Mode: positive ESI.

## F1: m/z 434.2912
Weak, ≤ 10 %: [125.0962 [C8H13O+], 121.0286 [C7H5O2+], 117.0698 [C9H9+], 107.0854 [C8H11+], 107.0492 [C7H7O+], 105.0335 [C7H5O+], 97.1012 [C7H13+], 93.0699 [C7H9+], 92.0577, 83.0857 [C6H11+], 67.0546 [C5H7+]]
Medium, 10–50 %: [169.0261, 140.0682, 112.9998, 109.1013 [C8H13+], 95.0855 [C7H11+], 81.0700 [C6H9+]]
Strong, > 50 %: [91.0543 [C7H7+]]
Which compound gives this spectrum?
Tentative composition C25H40NO5+. RT 5.1 min.

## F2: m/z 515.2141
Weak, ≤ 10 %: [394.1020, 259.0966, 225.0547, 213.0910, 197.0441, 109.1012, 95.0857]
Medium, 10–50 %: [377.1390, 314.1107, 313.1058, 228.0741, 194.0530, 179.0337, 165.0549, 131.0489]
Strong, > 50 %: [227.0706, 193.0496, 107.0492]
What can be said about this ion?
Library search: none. No confident formula. Fragments with one fitting formula: 109.1012 C8H13+, 95.0857 C7H11+. RT 5.1 min.

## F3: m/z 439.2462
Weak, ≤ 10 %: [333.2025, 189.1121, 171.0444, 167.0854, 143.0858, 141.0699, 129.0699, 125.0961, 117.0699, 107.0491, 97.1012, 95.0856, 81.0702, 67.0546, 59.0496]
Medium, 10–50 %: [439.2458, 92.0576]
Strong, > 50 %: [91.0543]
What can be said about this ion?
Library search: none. No confident formula. Fragments with one fitting formula: 141.0699 C11H9+, 129.0699 C10H9+, 91.0543 C7H7+. Often a marker: 91.0543 (benzyl or tropylium); isomers are possible. RT 5.1 min.

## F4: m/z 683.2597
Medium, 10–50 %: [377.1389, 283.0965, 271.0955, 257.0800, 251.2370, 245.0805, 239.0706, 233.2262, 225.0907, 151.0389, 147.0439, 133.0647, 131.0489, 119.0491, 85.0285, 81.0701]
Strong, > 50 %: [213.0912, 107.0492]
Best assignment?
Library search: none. No confident formula. Fragments with one fitting formula: 85.0285 C4H5O2+, 81.0701 C6H9+. RT 5.1 min.

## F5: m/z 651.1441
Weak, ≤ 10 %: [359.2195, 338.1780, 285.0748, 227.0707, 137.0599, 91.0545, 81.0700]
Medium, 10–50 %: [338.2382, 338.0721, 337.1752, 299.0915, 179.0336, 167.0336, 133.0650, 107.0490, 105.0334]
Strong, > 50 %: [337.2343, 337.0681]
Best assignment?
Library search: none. No confident formula. Fragments with one fitting formula: 91.0545 C7H7+, 81.0700 C6H9+. RT 5.1 min.

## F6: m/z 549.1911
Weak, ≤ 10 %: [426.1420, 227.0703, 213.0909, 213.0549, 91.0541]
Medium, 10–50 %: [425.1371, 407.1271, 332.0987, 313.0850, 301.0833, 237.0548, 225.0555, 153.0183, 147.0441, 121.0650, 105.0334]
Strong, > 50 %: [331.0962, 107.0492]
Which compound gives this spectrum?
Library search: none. No confident formula. Fragments with one fitting formula: 91.0541 C7H7+. RT 5.2 min.

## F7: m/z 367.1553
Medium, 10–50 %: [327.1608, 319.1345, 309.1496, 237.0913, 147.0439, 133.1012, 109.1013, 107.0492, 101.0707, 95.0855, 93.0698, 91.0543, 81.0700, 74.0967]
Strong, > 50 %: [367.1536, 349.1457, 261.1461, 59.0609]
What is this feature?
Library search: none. Formula candidates: C15H23N6O3S+, score 0.10. Neutral losses: H2O to 349.1457. Fragments with one fitting formula: 133.1012 C10H13+, 109.1013 C8H13+, 101.0707 C4H9N2O+, 95.0855 C7H11+, 93.0698 C7H9+, 91.0543 C7H7+, 81.0700 C6H9+, 74.0967 C4H12N+, 59.0609 C2H7N2+. Often a marker: 91.0543 (benzyl or tropylium); isomers are possible. RT 5.2 min.

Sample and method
Sample origin: Mus musculus
MS platform: Q Exactive
Preparation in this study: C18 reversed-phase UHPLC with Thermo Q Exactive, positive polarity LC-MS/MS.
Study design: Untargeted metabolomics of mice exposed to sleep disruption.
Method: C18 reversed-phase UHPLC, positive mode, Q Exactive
Treatment: sleep disruption (group not specified)
Strain: C57BL/6N
Title: ONR MouseStudy
